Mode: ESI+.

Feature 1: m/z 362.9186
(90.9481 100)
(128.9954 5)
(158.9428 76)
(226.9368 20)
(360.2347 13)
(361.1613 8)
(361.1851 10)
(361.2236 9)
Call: Reads as inorganic or metal-containing ion. (p = 0.80). tR 724 s.

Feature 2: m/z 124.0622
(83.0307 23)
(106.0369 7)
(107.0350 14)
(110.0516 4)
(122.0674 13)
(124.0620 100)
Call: Tentative composition C4H6N5+. May be an in-source fragment. tR 732 s.

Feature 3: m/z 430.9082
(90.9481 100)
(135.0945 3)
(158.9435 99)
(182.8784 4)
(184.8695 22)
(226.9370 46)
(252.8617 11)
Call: Reads as inorganic or metal-containing ion. (p = 0.80). tR 734 s.

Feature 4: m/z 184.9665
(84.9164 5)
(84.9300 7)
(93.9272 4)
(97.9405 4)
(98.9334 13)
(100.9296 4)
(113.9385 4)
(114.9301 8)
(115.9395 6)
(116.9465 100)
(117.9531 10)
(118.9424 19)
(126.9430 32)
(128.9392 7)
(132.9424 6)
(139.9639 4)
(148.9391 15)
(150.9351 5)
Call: Reads as inorganic or metal-containing ion. (p = 0.80). tR 739 s.

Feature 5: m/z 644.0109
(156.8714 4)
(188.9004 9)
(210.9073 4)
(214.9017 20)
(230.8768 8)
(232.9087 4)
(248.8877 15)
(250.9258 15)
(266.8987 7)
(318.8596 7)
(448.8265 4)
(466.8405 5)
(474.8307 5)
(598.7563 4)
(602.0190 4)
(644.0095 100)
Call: Reads as inorganic or metal-containing ion. (p = 0.80). tR 743 s.

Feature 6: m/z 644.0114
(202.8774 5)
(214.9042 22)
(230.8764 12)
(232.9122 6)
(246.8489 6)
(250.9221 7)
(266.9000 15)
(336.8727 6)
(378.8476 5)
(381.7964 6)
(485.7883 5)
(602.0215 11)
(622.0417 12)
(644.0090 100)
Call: Reads as inorganic or metal-containing ion. A better scan would help confirm this. (p = 0.78). tR 747 s.

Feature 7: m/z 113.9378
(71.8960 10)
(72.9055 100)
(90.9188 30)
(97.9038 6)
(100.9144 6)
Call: Reads as inorganic or metal-containing ion. (p = 0.80). tR 749 s.

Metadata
Source: Cyanobacteria
Acquired on: maXis
Study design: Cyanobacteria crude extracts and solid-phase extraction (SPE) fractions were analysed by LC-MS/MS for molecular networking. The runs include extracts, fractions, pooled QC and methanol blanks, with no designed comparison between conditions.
Preparation in this study: Extracts and SPE fractions; UltiMate 3000 UPLC, Kinetex 1.7 um C18 column (50x2.1 mm), maXis Impact HD Q-TOF with ESI, Bruker.
Method: C18 reversed phase, ESI, maXis Q-TOF
Title: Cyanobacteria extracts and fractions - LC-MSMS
Keywords: Cyanobacteria
Accession: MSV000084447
